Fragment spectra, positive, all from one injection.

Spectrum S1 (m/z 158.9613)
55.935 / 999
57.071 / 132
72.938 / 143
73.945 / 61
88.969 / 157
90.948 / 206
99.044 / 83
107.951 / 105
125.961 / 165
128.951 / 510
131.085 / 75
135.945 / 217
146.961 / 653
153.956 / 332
Reads as inorganic or metal-containing ion. Eluted at 0.8 min.

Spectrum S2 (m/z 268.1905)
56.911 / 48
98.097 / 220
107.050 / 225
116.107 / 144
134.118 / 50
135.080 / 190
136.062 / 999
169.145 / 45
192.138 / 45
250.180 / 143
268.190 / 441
The ion is C15H26NO3+. A better scan would help confirm this. Eluted at 0.8 min.

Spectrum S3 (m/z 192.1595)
55.935 / 66
59.050 / 113 = C3H7O+
90.948 / 126
98.097 / 506 = C6H12N+ (loss of C3H10O3)
116.107 / 153 = C6H14NO+ (loss of C3H8O2)
132.958 / 106
133.966 / 100
150.968 / 57
151.977 / 507
156.138 / 312 = C9H18NO+ (loss of 2 H2O)
160.953 / 57
164.984 / 86
174.149 / 999 = C9H20NO2+ (loss of H2O)
192.159 / 975 = precursor
[M+H]+ of C9H21NO3, probably Triisopropanolamine, CC(O)CN(CC(C)O)CC(C)O. Class: Organonitrogen compounds. Eluted at 0.8 min.
Structure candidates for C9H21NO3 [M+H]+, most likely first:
  Triisopropanolamine, CC(O)CN(CC(C)O)CC(C)O: 74%
  1-[2-hydroxypropan-2-yl(1-hydroxypropyl)amino]propan-1-ol, CCC(O)N(C(O)CC)C(C)(C)O: 5%
  not listed: 21%

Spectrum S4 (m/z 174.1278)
57.034 / 66
57.071 / 24 = C4H9+
89.964 / 22
98.097 / 34 = C6H12N+ (loss of C6H4)
118.065 / 64 = C8H8N+ (loss of C4H8)
131.073 / 23 = C9H9N+•
132.081 / 206 = C9H10N+ (loss of C3H6)
144.081 / 22 = C10H10N+ (loss of C2H6)
145.089 / 47 = C10H11N+•
146.081 / 31
156.138 / 47
158.096 / 32 = C11H12N+ (loss of CH4)
159.104 / 61 = C11H13N+•
174.128 / 999 = precursor
[M+H]+ of C12H15N, probably 2,2,4-Trimethyl-1,2-dihydroquinoline, CC1=CC(C)(C)Nc2ccccc21. Eluted at 0.8 min.
Structure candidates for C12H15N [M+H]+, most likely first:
  2,2,4-Trimethyl-1,2-dihydroquinoline, CC1=CC(C)(C)Nc2ccccc21: 73%
  not listed: 27%

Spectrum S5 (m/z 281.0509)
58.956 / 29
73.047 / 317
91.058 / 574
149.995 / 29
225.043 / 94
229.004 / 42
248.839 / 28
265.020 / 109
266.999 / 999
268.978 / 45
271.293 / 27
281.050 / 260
Reads as siloxane background ion. Eluted at 1.0 min.

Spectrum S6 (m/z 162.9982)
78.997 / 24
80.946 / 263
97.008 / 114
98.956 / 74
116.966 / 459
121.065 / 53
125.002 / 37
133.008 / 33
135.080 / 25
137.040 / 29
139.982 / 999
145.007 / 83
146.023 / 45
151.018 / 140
Reads as inorganic or metal-containing ion. A better scan would help confirm this. Eluted at 1.0 min.

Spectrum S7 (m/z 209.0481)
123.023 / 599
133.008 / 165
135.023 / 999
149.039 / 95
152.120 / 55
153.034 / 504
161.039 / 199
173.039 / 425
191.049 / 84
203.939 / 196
Reads as calcium adduct ion (CaC9H13O3+). Eluted at 1.1 min.

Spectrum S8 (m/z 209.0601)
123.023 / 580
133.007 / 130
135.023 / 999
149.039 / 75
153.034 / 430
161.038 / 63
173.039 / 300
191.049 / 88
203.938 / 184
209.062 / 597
Precursor loses 2 H2O to 173.039. Tentative formulas, best first: C14H9O2+ (77% of fragment height). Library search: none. Eluted at 1.2 min.

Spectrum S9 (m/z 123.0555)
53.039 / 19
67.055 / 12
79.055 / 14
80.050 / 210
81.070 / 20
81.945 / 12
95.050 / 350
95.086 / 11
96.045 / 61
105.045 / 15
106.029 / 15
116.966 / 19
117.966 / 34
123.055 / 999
The ion is C6H7N2O+. Eluted at 1.3 min.

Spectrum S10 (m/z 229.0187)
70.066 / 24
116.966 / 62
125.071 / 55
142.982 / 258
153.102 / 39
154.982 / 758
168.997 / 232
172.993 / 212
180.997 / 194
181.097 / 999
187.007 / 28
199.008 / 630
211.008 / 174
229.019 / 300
Precursor loses H2O to 211.008, CH2O to 199.008, C2H4O2 to 168.997. No formula scored well. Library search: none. Eluted at 1.3 min.

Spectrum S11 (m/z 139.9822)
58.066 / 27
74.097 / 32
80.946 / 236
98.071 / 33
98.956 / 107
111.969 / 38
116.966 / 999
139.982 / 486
Reads as inorganic or metal-containing ion. Eluted at 1.3 min.

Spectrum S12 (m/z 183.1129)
74.097 / 119 = C4H12N+
86.097 / 219 = C5H12N+ (loss of C4H3NO2)
98.097 / 152 = C6H12N+ (loss of C3H3NO2)
99.055 / 104 = C4H7N2O+ (loss of C5H8O)
113.963 / 134
116.966 / 192
127.123 / 542 = C7H15N2+ (loss of C2O2)
131.974 / 65
132.958 / 75
142.982 / 125
155.118 / 999 = C8H15N2O+ (loss of CO)
155.974 / 104
164.984 / 124
170.977 / 180
Ion formula probably C9H15N2O2+. The call may need more than this one scan. Eluted at 1.5 min.
Structure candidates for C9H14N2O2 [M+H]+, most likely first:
  Cyclo(dehydroala-Leu), C=C1NC(=O)C(CC(C)C)NC1=O: 16%
  Cyclo-(dehydroAla-Ile), C=C1NC(=O)C(C(C)CC)NC1=O: 3%
  not listed: 81%

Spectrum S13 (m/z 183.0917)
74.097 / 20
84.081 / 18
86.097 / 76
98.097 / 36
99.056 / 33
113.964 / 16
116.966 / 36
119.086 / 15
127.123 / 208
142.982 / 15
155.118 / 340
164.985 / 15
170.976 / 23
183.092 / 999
Low-mass fragments fit 86.097 C5H12N+, 74.097 C4H12N+. No formula scored well. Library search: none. Eluted at 1.5 min.

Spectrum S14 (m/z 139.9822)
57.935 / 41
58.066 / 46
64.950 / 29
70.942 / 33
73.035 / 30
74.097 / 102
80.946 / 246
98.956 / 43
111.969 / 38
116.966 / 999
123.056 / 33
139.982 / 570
Reads as inorganic or metal-containing ion. Eluted at 1.7 min.

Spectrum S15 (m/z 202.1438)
56.050 / 53 = C3H6N+
57.034 / 229 = C3H5O+
71.086 / 57 = C5H11+
86.060 / 57 = C4H8NO+
87.044 / 39 = C4H7O2+
98.097 / 150 = C6H12N+
99.081 / 59 = C6H11O+
102.091 / 24 = C5H12NO+
105.055 / 36 = C4H9O3+ (loss of C6H11N)
154.123 / 24 = C9H16NO+ (loss of CH4O2)
160.075 / 23
184.132 / 32
202.144 / 999 = precursor
[M+H]+ of C10H19NO3; best candidate, uncertain: [4-(hydroxymethyl)-2-pentyl-5H-1,3-oxazol-4-yl]methanol, CCCCCC1=NC(CO)(CO)CO1. Eluted at 1.7 min.
Structure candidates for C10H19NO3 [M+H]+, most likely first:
  [4-(hydroxymethyl)-2-pentyl-5H-1,3-oxazol-4-yl]methanol, CCCCCC1=NC(CO)(CO)CO1: 65%
  not listed: 35%

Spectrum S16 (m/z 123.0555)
53.039 / 12 = C4H5+ (loss of C2H2N2O)
67.055 / 27 = C5H7+ (loss of CN2O)
79.055 / 28
80.050 / 220 = C5H6N+ (loss of HNCO)
80.945 / 13
81.070 / 32
95.050 / 141
96.045 / 73 = C5H6NO+ (loss of HCN)
105.046 / 14 = C6H5N2+ (loss of H2O)
106.029 / 14 = C6H4NO+ (loss of NH3)
117.966 / 44
123.055 / 999 = precursor
[M+H]+ of C6H6N2O, probably Nicotinamide, NC(=O)c1cccnc1. Class: Pyridines and derivatives. Eluted at 1.7 min.
Structure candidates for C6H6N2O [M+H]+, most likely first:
  Nicotinamide, NC(=O)c1cccnc1: 82%
  not listed: 18%

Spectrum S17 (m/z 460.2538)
81.070 / 146 = C6H9+
84.081 / 148 = C5H10N+
99.044 / 148 = C5H7O2+
101.024 / 143 = C4H5O3+
102.092 / 100 = C5H12NO+
115.039 / 123 = C5H7O3+
123.117 / 330 = C9H15+
145.049 / 68 = C6H9O4+
159.065 / 90 = C7H11O4+
189.075 / 221 = C8H13O5+
216.123 / 222 = C10H18NO4+
220.797 / 103
246.133 / 999 = C11H20NO5+
460.254 / 160 = precursor
Ion formula probably C22H38NO9+. Eluted at 1.7 min.

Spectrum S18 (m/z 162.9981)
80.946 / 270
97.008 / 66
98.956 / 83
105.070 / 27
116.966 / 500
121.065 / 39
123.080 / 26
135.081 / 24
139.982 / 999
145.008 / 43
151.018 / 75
Reads as inorganic or metal-containing ion. Eluted at 1.7 min.

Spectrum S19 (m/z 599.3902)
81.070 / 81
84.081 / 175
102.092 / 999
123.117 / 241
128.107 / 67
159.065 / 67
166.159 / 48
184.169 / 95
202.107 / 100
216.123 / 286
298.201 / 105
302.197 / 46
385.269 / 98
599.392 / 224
Low-mass fragments fit 123.117 C9H15+, 102.092 C5H12NO+, 84.081 C5H10N+, 81.070 C6H9+. No formula scored well. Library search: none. Eluted at 1.8 min.

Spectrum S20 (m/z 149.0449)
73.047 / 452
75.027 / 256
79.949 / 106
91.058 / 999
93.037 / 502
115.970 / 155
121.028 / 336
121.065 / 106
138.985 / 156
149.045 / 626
No formula scored well. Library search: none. Eluted at 1.8 min.

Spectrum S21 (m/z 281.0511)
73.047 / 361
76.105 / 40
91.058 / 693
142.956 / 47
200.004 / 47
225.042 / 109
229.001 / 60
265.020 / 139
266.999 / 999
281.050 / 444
Reads as siloxane background ion. Eluted at 1.8 min.

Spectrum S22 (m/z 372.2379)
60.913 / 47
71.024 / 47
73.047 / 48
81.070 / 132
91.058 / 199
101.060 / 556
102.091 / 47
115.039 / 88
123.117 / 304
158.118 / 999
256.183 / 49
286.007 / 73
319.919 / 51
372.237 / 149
Tentative formulas, best first: C19H34NO6+ (65% of fragment height). Under C19H34NO6+: peaks explained: 158.118 C8H16NO2+, 123.117 C9H15+, 115.039 C5H7O3+, 102.091 C5H12NO+, 101.060 C5H9O2+, 81.070 C6H9+. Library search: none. Eluted at 1.9 min.

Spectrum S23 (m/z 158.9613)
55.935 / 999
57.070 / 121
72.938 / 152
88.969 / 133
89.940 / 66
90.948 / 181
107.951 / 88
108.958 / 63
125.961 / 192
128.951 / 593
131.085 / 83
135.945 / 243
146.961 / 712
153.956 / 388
Reads as inorganic or metal-containing ion. Eluted at 1.9 min.

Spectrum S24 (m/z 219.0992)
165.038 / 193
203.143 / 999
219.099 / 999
The ion is C11H16NaO3+. This ion alone may not settle the call. Eluted at 1.9 min.

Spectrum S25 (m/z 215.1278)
55.055 / 103 = C4H7+
57.034 / 127 = C3H5O+
67.055 / 70 = C5H7+
74.097 / 377
81.070 / 999 = C6H9+
83.086 / 108 = C6H11+
95.086 / 171 = C7H11+
99.081 / 969 = C6H11O+
116.053 / 87
125.096 / 117 = C8H13O+ (loss of C3H6O3)
141.091 / 176 = C8H13O2+ (loss of C3H6O2)
179.118 / 141
197.128 / 681
215.127 / 223 = precursor
The ion is C11H19O4+. A better scan would help confirm this. Eluted at 2.0 min.

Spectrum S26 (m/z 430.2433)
67.055 / 20
81.070 / 133 = C6H9+
84.081 / 112 = C5H10N+ tetrahydropyridinium (piperidine type)
95.086 / 22
99.044 / 92 = C5H7O2+
102.092 / 112 = C5H12NO+
115.039 / 176 = C5H7O3+ (*C(=O)CCC(=O)OC)
123.117 / 300 = C9H15+
159.065 / 328 = C7H11O4+ (*CCOC(=O)CCC(=O)OC)
176.092 / 44 = C7H14NO4+
216.123 / 999 = C10H18NO4+
242.138 / 42 = C12H20NO4+
430.243 / 105 = precursor
[M+H]+ of C21H35NO8, probably COC(=O)CCC(=O)OCCN1C(C)(C)CC(OC(=O)CCC(=O)OC)CC1(C)C. Eluted at 2.0 min.
Structure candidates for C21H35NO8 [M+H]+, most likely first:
  COC(=O)CCC(=O)OCCN1C(C)(C)CC(OC(=O)CCC(=O)OC)CC1(C)C: 78%
  not listed: 22%

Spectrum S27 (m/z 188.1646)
69.071 / 54 = C5H9+
72.938 / 23
86.097 / 999 = C5H12N+
91.058 / 20
113.964 / 21
116.964 / 31
134.974 / 28
149.045 / 113
160.097 / 21
164.985 / 112
167.055 / 571
Ion formula probably C10H22NO2+. The call may need more than this one scan. Eluted at 2.1 min.

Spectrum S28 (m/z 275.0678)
55.055 / 51 = C4H7+
71.050 / 231 = C4H7O+
83.050 / 165 = C5H7O+
95.050 / 41 = C6H7O+
101.060 / 42 = C5H9O2+
175.016 / 999 = C6H8O4P+
275.069 / 135 = precursor
Ion formula probably C11H16O6P+. Eluted at 2.1 min.
Structure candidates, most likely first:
  O=P1(Oc2ccccc2)OCC(CO)(CO)CO1 as [M+H]+ (in silico): 14%
  O=P(O)(OCC(CO)(CO)CO)Oc1ccccc1 as [M+H-H2O]+: 4%
  not listed: 82%

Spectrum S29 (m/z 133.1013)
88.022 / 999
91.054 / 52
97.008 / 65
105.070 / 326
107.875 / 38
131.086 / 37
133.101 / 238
The ion is C10H13+. A better scan would help confirm this. Some main peaks are unassigned, so the spectrum may be mixed. Eluted at 2.1 min.

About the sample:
Sample origin: Escherichia coli
Mass spectrometer: Q Exactive HF
Preparation in this study: Cell extract incubated 2 h with E. coli CutA, precipitated/extracted with ethyl acetate, dried, resuspended in 50% MeOH; LC-MS on Q Exactive HF.
Genotype: wild type
Treatment: incubated with E. coli CutA
Strain: BW25113
Material: cell extract
Extract: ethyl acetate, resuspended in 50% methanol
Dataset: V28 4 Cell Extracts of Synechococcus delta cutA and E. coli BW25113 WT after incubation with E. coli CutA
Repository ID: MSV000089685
